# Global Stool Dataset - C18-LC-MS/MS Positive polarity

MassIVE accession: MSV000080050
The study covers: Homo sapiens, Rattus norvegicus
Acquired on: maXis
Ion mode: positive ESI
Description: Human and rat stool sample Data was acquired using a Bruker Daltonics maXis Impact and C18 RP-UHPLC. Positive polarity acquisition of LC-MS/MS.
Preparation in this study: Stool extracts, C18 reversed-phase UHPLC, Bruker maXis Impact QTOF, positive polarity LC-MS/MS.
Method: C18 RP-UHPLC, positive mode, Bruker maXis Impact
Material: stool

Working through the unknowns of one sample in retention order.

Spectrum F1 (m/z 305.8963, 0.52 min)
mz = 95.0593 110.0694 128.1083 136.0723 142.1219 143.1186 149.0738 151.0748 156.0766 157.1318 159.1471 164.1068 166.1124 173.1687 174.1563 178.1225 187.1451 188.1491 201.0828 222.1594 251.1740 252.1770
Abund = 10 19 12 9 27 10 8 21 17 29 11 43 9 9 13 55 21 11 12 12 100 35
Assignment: Formula: undetermined. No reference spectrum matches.

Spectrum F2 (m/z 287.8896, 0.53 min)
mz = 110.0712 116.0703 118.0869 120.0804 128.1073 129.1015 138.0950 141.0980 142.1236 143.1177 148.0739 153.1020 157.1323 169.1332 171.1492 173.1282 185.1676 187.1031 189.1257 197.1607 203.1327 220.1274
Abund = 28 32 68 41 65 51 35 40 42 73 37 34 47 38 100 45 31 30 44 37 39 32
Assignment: Formula: undetermined. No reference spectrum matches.

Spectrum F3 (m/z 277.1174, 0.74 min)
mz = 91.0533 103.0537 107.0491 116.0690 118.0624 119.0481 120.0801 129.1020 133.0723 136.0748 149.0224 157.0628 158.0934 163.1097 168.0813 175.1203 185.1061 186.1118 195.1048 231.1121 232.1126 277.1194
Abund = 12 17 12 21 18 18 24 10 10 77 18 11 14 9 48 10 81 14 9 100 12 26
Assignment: Best ion formula, uncertain: C12H18N2NaO4+. Another ion of the same compound would help confirm this.
Peaks:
  277.1194 C12H18N2NaO4+ (precursor)
  231.1121 C11H16N2NaO2+ (loss of CH2O2)
  185.1061 C10H14N2Na+ (loss of C2H4O4)
  163.1097 C9H16NaO+
  157.0628 C9H10NaO+
  149.0224 C6H6NaO3+
  136.0748 C6H11NNaO+
  129.1020 C6H13N2O+
  119.0481 C6H8NaO+
  118.0624 C6H9NNa+
  107.0491 C7H7O+
  103.0537 C8H7+

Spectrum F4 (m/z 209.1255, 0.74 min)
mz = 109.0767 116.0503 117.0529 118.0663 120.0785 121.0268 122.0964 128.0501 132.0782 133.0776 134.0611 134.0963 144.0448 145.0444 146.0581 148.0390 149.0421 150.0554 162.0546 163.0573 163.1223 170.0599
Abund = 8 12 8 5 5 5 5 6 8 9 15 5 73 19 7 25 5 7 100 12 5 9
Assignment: Formula: undetermined. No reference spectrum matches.

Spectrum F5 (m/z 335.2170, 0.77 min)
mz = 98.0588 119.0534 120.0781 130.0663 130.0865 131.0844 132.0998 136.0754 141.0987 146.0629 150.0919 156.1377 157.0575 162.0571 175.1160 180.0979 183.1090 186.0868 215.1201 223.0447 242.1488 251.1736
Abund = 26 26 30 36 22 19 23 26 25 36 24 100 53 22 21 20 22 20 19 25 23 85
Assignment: Low-mass fragments fit 130.0663 C9H8N+. Often a marker: 130.0663 (indole methylene); isomers are possible. Formula: undetermined. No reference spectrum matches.

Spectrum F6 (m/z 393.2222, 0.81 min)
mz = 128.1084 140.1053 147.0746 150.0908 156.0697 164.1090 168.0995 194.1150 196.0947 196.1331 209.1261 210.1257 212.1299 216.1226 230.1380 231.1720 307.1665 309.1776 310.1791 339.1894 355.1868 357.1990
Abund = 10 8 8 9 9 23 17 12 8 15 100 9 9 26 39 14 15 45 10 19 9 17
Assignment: Losses from the precursor: 2 H2O to 357.1990, 3 H2O to 339.1894. Low-mass fragments fit 128.1084 C7H14NO+. Formula: undetermined. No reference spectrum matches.

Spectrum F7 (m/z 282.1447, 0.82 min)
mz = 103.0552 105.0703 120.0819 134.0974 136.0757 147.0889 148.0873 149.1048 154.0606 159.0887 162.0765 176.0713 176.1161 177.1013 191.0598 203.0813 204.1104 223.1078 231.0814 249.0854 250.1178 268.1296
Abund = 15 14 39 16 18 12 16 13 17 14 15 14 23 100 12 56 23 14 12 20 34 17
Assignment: Losses from the precursor: CH4O to 250.1178. Low-mass fragments fit 148.0873 C8H10N3+, 134.0974 C9H12N+, 120.0819 C8H10N+, 105.0703 C8H9+, 103.0552 C8H7+. Often a marker: 120.0819 (phenylalanine immonium); isomers are possible. Formula: undetermined. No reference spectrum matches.

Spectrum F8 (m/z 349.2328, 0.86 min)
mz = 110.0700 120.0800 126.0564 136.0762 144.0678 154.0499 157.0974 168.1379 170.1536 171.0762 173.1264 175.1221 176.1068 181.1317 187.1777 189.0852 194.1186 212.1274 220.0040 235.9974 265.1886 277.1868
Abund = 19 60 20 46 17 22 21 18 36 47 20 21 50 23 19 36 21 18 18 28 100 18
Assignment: Losses from the precursor: C6H10O5 to 187.1777. Formula: undetermined. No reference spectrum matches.

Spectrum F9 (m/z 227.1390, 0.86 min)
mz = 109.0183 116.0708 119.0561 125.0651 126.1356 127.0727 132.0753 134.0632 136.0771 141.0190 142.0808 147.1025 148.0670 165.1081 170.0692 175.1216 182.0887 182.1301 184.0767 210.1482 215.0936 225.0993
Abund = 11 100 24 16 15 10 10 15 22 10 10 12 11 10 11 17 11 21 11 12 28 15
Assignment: Low-mass fragments fit 147.1025 C7H15O3+, 116.0708 C5H10NO2+. Formula: undetermined. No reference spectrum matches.

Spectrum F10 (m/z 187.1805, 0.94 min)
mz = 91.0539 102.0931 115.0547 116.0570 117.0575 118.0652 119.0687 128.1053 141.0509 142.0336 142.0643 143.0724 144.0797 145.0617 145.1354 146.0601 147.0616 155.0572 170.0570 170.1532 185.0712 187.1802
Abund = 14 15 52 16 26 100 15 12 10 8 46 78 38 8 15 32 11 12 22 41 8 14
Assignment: Best ion formula, uncertain: C10H23N2O+. The call may need more than this one scan. Some main peaks are unassigned, so the spectrum may be mixed.

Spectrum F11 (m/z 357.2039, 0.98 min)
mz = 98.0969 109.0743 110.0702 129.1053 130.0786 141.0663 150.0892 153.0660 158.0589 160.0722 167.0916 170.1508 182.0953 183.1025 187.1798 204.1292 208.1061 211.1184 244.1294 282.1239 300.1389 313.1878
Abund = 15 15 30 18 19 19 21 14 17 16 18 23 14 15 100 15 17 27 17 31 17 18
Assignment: Low-mass fragments fit 141.0663 C6H9N2O2+, 98.0969 C6H12N+. Formula: undetermined. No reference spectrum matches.

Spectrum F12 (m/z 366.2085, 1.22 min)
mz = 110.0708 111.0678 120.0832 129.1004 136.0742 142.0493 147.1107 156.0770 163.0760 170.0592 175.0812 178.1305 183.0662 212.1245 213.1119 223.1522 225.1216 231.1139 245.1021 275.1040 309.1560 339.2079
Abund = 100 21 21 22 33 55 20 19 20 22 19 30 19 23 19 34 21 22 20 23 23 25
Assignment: Low-mass fragments fit 156.0770 C6H10N3O2+. Formula: undetermined. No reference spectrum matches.

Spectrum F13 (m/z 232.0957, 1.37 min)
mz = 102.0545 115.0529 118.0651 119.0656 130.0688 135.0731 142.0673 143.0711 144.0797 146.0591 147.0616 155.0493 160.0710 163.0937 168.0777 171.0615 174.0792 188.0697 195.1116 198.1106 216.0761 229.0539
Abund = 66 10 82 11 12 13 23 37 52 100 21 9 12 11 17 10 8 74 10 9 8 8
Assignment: Best ion formula, uncertain: C11H15NNaO3+.
Peaks:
  188.0697 C9H11NNaO2+ (loss of C2H4O)
  155.0493 C11H7O+ (loss of H8NNaO2)
  146.0591 C7H9NNaO+ (loss of C4H6O2)
  144.0797 C8H11NNa+ (loss of C3H4O3)
  143.0711 C7H11O3+ (loss of C4H4NNa)
  118.0651 C8H8N+
  102.0545 C4H8NO2+

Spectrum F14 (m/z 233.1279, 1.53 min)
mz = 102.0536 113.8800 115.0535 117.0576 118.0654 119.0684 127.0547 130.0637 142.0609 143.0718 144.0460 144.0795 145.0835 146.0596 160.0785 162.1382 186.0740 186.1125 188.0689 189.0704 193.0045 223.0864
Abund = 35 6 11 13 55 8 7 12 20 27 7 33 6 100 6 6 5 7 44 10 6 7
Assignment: Losses from the precursor: C2H7N to 188.0689. Low-mass fragments fit 127.0547 C10H7+, 118.0654 C8H8N+. Formula: undetermined. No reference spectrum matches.

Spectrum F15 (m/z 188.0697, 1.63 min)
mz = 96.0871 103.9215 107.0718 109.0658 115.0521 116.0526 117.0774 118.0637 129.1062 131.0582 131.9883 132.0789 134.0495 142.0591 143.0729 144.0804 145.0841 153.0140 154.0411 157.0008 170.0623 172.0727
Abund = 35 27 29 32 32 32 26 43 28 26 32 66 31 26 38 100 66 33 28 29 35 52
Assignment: Low-mass fragments fit 109.0658 C7H9O+. Formula: undetermined. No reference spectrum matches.

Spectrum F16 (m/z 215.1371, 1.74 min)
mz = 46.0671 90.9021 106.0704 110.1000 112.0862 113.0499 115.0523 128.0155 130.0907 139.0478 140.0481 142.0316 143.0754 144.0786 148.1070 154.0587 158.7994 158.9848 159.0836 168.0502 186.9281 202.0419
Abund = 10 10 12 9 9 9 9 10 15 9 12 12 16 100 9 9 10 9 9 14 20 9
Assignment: Formula: undetermined. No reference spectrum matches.

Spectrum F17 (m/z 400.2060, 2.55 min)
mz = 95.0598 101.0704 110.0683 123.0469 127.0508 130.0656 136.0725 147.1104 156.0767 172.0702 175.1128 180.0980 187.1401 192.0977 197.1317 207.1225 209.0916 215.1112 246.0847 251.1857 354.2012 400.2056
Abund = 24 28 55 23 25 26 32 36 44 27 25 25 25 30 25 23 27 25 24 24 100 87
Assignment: Low-mass fragments fit 156.0767 C6H10N3O2+, 130.0656 C9H8N+, 127.0508 C5H7N2O2+. Often a marker: 130.0656 (indole methylene); isomers are possible. Formula: undetermined. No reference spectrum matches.

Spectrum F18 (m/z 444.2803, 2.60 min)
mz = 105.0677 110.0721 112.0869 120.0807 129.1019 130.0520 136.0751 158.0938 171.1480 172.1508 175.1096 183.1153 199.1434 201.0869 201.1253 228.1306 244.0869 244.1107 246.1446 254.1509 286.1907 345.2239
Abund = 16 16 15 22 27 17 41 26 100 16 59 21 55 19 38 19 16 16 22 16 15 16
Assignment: Low-mass fragments fit 120.0807 C8H10N+, 112.0869 C5H10N3+. Often a marker: 120.0807 (phenylalanine immonium); isomers are possible. Formula: undetermined. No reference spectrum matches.

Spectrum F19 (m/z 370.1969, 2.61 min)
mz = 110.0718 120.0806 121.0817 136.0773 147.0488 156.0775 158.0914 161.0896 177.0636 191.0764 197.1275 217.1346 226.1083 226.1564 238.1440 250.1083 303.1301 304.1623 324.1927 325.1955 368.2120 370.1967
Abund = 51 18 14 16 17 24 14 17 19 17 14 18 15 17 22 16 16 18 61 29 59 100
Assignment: Low-mass fragments fit 120.0806 C8H10N+. Often a marker: 120.0806 (phenylalanine immonium); isomers are possible. Formula: undetermined. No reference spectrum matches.

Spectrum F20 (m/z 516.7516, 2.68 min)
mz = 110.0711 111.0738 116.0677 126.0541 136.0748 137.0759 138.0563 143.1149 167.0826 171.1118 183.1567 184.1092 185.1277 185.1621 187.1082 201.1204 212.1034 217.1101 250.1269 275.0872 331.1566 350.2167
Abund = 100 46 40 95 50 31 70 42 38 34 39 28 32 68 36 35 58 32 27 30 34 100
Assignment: Low-mass fragments fit 138.0563 C7H8NO2+, 110.0711 C5H8N3+. Often a marker: 110.0711 (histidine immonium); isomers are possible. Formula: undetermined. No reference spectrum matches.

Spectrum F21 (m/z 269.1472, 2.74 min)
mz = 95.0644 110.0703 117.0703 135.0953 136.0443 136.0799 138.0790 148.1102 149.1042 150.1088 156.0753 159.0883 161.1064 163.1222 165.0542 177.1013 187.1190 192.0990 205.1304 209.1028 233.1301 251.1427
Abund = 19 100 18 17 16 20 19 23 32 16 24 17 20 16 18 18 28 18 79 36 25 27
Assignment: Losses from the precursor: CH2O2 + H2O to 205.1304. Formula: undetermined. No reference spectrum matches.

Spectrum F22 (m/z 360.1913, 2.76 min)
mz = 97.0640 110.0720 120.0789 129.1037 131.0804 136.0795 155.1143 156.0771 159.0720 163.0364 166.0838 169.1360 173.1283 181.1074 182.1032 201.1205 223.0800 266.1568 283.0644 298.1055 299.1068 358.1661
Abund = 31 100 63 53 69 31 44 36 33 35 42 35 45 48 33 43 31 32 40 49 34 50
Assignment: Low-mass fragments fit 156.0771 C6H10N3O2+, 129.1037 C6H13N2O+. Formula: undetermined. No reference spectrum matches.
